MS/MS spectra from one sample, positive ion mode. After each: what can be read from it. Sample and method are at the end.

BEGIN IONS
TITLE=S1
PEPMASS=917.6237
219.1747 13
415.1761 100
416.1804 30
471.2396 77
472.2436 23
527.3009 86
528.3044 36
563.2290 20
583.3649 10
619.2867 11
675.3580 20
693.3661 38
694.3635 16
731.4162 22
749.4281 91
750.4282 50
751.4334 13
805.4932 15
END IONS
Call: [M+H]+ of C56H84O10; best candidate, uncertain: CC(C)(C)c1cc(CCC(=O)OCC(CO)(COC(=O)CCc2cc(C(C)(C)C)c(O)c(C(C)(C)C)c2)COC(=O)CCc2cc(C(C)(C)C)c(O)c(C(C)(C)C)c2)cc(C(C)(C)C)c1O. Retention 715 s.
Structure candidates for C56H84O10 [M+H]+, most likely first: CC(C)(C)c1cc(CCC(=O)OCC(CO)(COC(=O)CCc2cc(C(C)(C)C)c(O)c(C(C)(C)C)c2)COC(=O)CCc2cc(C(C)(C)C)c(O)c(C(C)(C)C)c2)cc(C(C)(C)C)c1O 57%; something else 43%
Peak assignments: 219.1747 C15H23O+; 415.1761 C23H27O7+; 471.2396 C27H35O7+; 527.3009 C31H43O7+; 563.2290 C32H35O9+; 583.3649 C35H51O7+; 619.2867 C36H43O9+; 675.3580 C40H51O9+; 693.3661 C40H53O10+; 731.4162 C44H59O9+ loss of C12H26O; 749.4281 C44H61O10+ loss of C12H24; 805.4932 C48H69O10+ loss of C8H16

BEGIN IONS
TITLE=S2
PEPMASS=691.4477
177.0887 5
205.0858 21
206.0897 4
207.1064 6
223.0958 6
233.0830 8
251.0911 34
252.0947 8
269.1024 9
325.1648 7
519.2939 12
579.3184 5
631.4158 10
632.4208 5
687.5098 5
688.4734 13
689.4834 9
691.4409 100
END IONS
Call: Tentative composition C37H64NaO10+. Retention 713 s.
Peak assignments: 177.0887 C9H14NaO2+; 233.0830 C13H13O4+; 519.2939 C27H44NaO8+ loss of C10H20O2; 579.3184 C29H48NaO10+ loss of C8H16; 631.4158 C35H60NaO8+ loss of C2H4O2; 691.4409 C37H64NaO10+ (precursor)

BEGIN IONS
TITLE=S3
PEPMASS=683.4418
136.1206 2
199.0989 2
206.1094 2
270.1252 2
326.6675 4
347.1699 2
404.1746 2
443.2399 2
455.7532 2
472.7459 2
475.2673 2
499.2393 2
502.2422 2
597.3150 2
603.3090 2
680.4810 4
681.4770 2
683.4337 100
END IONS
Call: Tentative composition C35H64NaO11+. Another ion of the same compound would help confirm this. Retention 463 s.

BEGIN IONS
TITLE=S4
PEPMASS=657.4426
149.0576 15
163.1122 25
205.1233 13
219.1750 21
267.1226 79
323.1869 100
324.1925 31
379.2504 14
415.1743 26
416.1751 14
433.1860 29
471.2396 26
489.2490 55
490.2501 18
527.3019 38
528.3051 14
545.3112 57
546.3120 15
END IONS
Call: Tentative composition C39H61O8+. This scan alone may not settle the call. Retention 584 s.
Structure candidates for C39H60O8 [M+H]+, most likely first: CC(C)(C)c1cc(CCC(=O)OCC(CO)(CO)COC(=O)CCc2cc(C(C)(C)C)c(O)c(C(C)(C)C)c2)cc(C(C)(C)C)c1O 36%; CC(C)(C)c1cc(CCC(=O)OCC(C)(COC(=O)CCc2cc(C(C)(C)C)c(O)c(C(C)(C)C)c2)C(O)O)cc(C(C)(C)C)c1O 3%; something else 61%
Peak assignments: 163.1122 C11H15O+; 205.1233 C13H17O2+; 219.1750 C15H23O+; 267.1226 C14H19O5+; 323.1869 C18H27O5+; 379.2504 C22H35O5+; 415.1743 C23H27O7+; 433.1860 C23H29O8+; 471.2396 C27H35O7+ loss of C12H26O; 489.2490 C27H37O8+ loss of C12H24; 527.3019 C31H43O7+ loss of C8H18O; 545.3112 C31H45O8+ loss of C8H16

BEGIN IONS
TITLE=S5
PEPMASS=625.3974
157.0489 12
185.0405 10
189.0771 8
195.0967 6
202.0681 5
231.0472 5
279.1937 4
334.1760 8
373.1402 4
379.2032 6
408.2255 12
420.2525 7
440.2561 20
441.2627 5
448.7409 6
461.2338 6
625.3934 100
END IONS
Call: Tentative composition C32H58NaO10+. Another ion of the same compound would help confirm this. Retention 406 s.

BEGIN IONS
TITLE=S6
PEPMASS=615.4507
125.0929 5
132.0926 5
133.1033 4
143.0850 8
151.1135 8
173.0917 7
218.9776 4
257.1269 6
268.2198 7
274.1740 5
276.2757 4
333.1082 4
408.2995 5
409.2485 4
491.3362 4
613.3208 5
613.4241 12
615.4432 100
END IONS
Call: Reads as siloxane background ion. This scan alone may not settle the call. Retention 660 s.

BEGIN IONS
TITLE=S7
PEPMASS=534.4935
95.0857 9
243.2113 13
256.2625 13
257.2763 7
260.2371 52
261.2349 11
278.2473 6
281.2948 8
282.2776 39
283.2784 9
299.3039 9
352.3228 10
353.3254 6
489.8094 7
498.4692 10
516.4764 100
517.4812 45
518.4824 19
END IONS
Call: Tentatively the lipid Cer 34:3;O2 (C34H63NO3, [M+H]+). Retention 771 s.
Peak assignments: 95.0857 C7H11+; 243.2113 C18H27+; 256.2625 C16H34NO+; 260.2371 C18H30N+; 278.2473 C18H32NO+; 282.2776 C18H36NO+; 352.3228 C22H42NO2+ loss of C12H22O; 498.4692 C34H60NO+ loss of 2 H2O; 516.4764 C34H62NO2+ loss of H2O

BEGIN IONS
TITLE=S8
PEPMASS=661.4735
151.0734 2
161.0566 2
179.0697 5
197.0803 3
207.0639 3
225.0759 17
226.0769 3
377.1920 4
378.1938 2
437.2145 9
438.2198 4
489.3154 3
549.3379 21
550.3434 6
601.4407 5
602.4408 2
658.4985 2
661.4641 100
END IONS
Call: Tentative composition C37H66NaO8+. Retention 780 s.
Peak assignments: 151.0734 C7H12NaO2+; 161.0566 C8H10NaO2+; 377.1920 C19H30NaO6+; 437.2145 C21H34NaO8+; 489.3154 C27H46NaO6+ loss of C10H20O2; 549.3379 C29H50NaO8+ loss of C8H16; 601.4407 C35H62NaO6+ loss of C2H4O2; 661.4641 C37H66NaO8+ (precursor)

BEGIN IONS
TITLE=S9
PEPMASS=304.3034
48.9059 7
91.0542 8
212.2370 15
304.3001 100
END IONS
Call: [M]+ of C21H38N; probably Benzododecinium, CCCCCCCCCCCC[N+](C)(C)Cc1ccccc1 or a near isomer. Retention 762 s.
Structure candidates for C21H38N [M]+, most likely first: Benzododecinium, CCCCCCCCCCCC[N+](C)(C)Cc1ccccc1 71%; something else 29%
Peak assignments: 91.0542 C7H7+; 212.2370 C14H30N+ loss of C7H8; 304.3001 C21H38N+ (precursor)

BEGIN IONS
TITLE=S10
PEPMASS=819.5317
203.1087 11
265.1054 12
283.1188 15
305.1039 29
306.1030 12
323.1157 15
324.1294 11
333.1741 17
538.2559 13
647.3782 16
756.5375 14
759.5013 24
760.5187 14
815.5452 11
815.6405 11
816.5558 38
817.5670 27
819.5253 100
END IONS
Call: Tentative composition C44H76NaO12+. This scan alone may not settle the call. Retention 752 s.
Peak assignments: 203.1087 C13H15O2+; 283.1188 C14H19O6+; 305.1039 C16H17O6+; 323.1157 C16H19O7+; 647.3782 C34H56NaO10+ loss of C10H20O2; 759.5013 C42H72NaO10+ loss of C2H4O2; 819.5253 C44H76NaO12+ (precursor)

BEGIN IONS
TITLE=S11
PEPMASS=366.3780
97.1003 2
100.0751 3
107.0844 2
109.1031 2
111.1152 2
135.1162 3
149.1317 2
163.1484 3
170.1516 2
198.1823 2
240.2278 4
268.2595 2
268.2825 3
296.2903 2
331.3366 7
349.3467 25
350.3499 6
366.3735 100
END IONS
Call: Tentatively the lipid FA 24:1 amide (C24H47NO, [M+H]+). Retention 746 s.
Peak assignments: 97.1003 C7H13+; 100.0751 C5H10NO+; 107.0844 C8H11+; 109.1031 C8H13+; 111.1152 C8H15+; 135.1162 C10H15+; 149.1317 C11H17+; 163.1484 C12H19+; 331.3366 C24H43+ loss of H2O + NH3; 349.3467 C24H45O+ loss of NH3; 366.3735 C24H48NO+ (precursor)

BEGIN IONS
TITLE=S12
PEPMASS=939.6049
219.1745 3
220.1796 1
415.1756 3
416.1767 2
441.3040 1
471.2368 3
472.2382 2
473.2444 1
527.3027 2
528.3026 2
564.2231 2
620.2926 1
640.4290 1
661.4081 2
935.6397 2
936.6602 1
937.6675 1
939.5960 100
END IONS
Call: Ion C56H84NaO10+, likely [M+Na]+ of C56H84O10; structure open. This scan alone may not settle the call. Retention 714 s.
Structure candidates for C56H84O10 [M+Na]+, most likely first: CC(C)(C)c1cc(CCC(=O)OCC(CO)(COC(=O)CCc2cc(C(C)(C)C)c(O)c(C(C)(C)C)c2)COC(=O)CCc2cc(C(C)(C)C)c(O)c(C(C)(C)C)c2)cc(C(C)(C)C)c1O 31%; COCC(COC(=O)CCc1cc(C(C)C)c(O)c(C(C)(C)C)c1)(COC(=O)CCc1cc(C(C)(C)C)c(O)c(C(C)(C)C)c1)COC(=O)CCc1cc(C(C)(C)C)c(O)c(C(C)(C)C)c1 5%; something else 64%

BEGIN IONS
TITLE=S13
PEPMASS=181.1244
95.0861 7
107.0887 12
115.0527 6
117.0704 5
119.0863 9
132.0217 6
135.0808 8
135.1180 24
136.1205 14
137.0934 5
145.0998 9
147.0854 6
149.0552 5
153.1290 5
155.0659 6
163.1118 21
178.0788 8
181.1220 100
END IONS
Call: Tentative composition C11H17O2+. This scan alone may not settle the call. Retention 260 s.
Peak assignments: 95.0861 C7H11+ loss of C4H6O2; 115.0527 C9H7+ loss of C2H10O2; 117.0704 C9H9+ loss of C2H8O2; 119.0863 C9H11+ loss of C2H6O2; 135.0808 C9H11O+ loss of C2H6O; 135.1180 C10H15+ loss of CH2O2; 145.0998 C11H13+ loss of 2 H2O; 153.1290 C10H17O+ loss of CO; 163.1118 C11H15O+ loss of H2O; 181.1220 C11H17O2+ (precursor)

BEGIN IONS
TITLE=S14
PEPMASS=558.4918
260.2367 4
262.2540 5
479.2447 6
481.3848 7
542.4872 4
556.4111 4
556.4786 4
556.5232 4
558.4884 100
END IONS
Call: The ion is C34H65NNaO3+. Another ion of the same compound would help confirm this. Retention 801 s.

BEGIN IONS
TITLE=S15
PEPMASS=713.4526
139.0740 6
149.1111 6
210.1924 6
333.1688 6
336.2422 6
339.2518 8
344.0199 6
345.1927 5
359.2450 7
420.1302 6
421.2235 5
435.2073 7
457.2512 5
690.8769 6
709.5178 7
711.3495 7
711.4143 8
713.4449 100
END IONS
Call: Tentative composition C36H66NaO12+. Another ion of the same compound would help confirm this. Retention 406 s.
Peak assignments: 345.1927 C17H29O7+; 359.2450 C19H35O6+; 421.2235 C21H34NaO7+; 713.4449 C36H66NaO12+ (precursor)

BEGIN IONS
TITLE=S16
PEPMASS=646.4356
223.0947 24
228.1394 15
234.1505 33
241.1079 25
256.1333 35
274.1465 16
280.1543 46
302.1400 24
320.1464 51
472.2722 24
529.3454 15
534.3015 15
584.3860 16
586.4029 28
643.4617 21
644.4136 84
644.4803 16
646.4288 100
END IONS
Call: Tentative composition C35H61NNaO8+. This scan alone may not settle the call. Retention 667 s.
Peak assignments: 228.1394 C15H18NO+; 234.1505 C14H20NO2+; 241.1079 C12H17O5+; 274.1465 C16H20NO3+; 472.2722 C25H39NNaO6+ loss of C10H22O2; 529.3454 C30H50NaO6+ loss of C5H11NO2; 534.3015 C27H45NNaO8+ loss of C8H16; 584.3860 C33H55NNaO6+ loss of C2H6O2; 586.4029 C33H57NNaO6+ loss of C2H4O2; 646.4288 C35H61NNaO8+ (precursor)

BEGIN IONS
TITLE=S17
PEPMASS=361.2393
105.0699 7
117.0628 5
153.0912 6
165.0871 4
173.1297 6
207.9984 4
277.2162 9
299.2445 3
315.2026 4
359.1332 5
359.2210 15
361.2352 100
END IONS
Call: Tentative composition C22H34NOS+. The selected precursor is its M+1 isotope peak. Retention 420 s.

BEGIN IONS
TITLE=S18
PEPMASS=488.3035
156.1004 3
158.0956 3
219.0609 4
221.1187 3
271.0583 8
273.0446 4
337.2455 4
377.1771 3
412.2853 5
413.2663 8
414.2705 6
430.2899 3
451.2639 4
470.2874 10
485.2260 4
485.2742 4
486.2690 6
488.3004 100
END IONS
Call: Tentative composition C26H43NNaO6+. This scan alone may not settle the call. Retention 247 s.
Peak assignments: 219.0609 C10H12NaO4+; 221.1187 C13H17O3+; 413.2663 C24H38NaO4+ loss of C2H5NO2; 430.2899 C24H41NNaO4+ loss of C2H2O2; 470.2874 C26H41NNaO5+ loss of H2O; 488.3004 C26H43NNaO6+ (precursor)

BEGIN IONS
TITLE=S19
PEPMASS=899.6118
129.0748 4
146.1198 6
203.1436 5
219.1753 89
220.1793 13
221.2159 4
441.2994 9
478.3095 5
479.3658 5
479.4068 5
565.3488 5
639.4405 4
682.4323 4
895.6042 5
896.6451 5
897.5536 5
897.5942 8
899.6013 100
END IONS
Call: Tentative composition C56H83O9+. Another ion of the same compound would help confirm this. Retention 714 s.
Peak assignments: 203.1436 C14H19O+; 219.1753 C15H23O+; 441.2994 C28H41O4+; 479.3658 C36H47+; 479.4068 C30H55O4+; 565.3488 C35H49O6+

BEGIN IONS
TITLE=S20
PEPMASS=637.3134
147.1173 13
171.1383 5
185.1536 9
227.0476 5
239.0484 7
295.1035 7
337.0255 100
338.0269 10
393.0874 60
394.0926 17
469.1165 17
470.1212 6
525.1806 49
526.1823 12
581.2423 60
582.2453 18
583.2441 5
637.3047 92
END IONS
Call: Tentative composition C33H51O8P2+. Retention 588 s.
Structure candidates for C33H50O8P2 [M+H]+, most likely first: CC(C)(C)c1ccc(OP2(=O)OCC3(CO2)COP(=O)(Oc2ccc(C(C)(C)C)cc2C(C)(C)C)OC3)c(C(C)(C)C)c1 47%; something else 53%
Peak assignments: 147.1173 C11H15+; 171.1383 C10H19O2+; 185.1536 C11H21O2+; 393.0874 C15H23O8P2+; 469.1165 C21H27O8P2+ loss of C12H24; 525.1806 C25H35O8P2+ loss of C8H16; 581.2423 C29H43O8P2+ loss of C4H8; 637.3047 C33H51O8P2+ (precursor)

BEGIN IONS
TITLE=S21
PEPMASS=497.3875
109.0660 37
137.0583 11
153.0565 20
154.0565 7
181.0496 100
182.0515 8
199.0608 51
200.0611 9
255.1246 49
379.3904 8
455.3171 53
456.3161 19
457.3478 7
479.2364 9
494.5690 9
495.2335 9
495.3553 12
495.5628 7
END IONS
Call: Ion C29H53O6+, likely [M+H]+ of C29H52O6; structure open. This scan alone may not settle the call. Retention 732 s.
Peak assignments: 109.0660 C7H9O+; 137.0583 C8H9O2+; 153.0565 C8H9O3+; 181.0496 C9H9O4+; 199.0608 C9H11O5+; 255.1246 C13H19O5+; 379.3904 C26H51O+ loss of C3H2O5; 457.3478 C26H49O6+ loss of C3H4

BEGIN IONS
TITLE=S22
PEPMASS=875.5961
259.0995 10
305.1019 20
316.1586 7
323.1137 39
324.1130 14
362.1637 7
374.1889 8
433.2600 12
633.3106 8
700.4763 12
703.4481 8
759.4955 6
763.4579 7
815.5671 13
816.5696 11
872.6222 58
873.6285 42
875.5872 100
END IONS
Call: Tentative composition C48H84NaO12+. Retention 805 s.
Peak assignments: 759.4955 C42H72NaO10+ loss of C6H12O2; 763.4579 C40H68NaO12+ loss of C8H16; 875.5872 C48H84NaO12+ (precursor)

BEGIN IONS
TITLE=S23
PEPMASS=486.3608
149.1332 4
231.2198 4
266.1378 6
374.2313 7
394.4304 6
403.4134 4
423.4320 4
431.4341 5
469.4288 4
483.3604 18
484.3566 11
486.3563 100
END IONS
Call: Tentative composition C28H49NNaO4+. Another ion of the same compound would help confirm this. Retention 690 s.

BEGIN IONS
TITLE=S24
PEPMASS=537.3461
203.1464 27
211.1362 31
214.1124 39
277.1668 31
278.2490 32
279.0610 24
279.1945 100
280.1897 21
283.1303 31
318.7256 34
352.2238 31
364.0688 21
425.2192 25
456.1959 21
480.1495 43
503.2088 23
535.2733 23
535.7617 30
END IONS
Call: Tentative composition C28H50NaO8+. This scan alone may not settle the call. Retention 408 s.

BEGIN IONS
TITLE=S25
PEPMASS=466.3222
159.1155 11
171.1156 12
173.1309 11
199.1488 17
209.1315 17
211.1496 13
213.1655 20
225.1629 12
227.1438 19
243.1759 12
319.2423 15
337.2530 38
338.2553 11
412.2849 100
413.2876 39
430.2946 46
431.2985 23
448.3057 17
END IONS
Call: [M+H]+ of C26H43NO6, probably glycocholic acid, CC(CCC(=O)NCC(=O)O)C1CCC2C3C(O)CC4CC(O)CCC4(C)C3CC(O)C12C. Class: Steroids and steroid derivatives. Retention 228 s.
Structure candidates for C26H43NO6 [M+H]+, most likely first: glycocholic acid, CC(CCC(=O)NCC(=O)O)C1CCC2C3C(O)CC4CC(O)CCC4(C)C3CC(O)C12C 88%; something else 12%
Peak assignments: 159.1155 C12H15+; 171.1156 C13H15+; 173.1309 C13H17+; 199.1488 C15H19+; 209.1315 C16H17+; 211.1496 C16H19+; 213.1655 C16H21+; 225.1629 C17H21+; 227.1438 C16H19O+; 243.1759 C17H23O+; 319.2423 C24H31+ loss of C2H13NO6; 337.2530 C24H33O+ loss of C2H11NO5; 412.2849 C26H38NO3+ loss of 3 H2O; 430.2946 C26H40NO4+ loss of 2 H2O; 448.3057 C26H42NO5+ loss of H2O

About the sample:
Sample origin: Cyanobacteria
Acquired on: maXis
Study design: A crude extract library of field-collected marine cyanobacteria from Panama and the Red Sea, profiled by LC-MS/MS for natural product discovery. Each run is a different field collection, with no designed comparison between groups.
Preparation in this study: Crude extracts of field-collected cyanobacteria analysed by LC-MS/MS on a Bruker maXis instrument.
Sample: material: field-collected marine cyanobacteria crude extract; method: maXis LC-MS/MS
Data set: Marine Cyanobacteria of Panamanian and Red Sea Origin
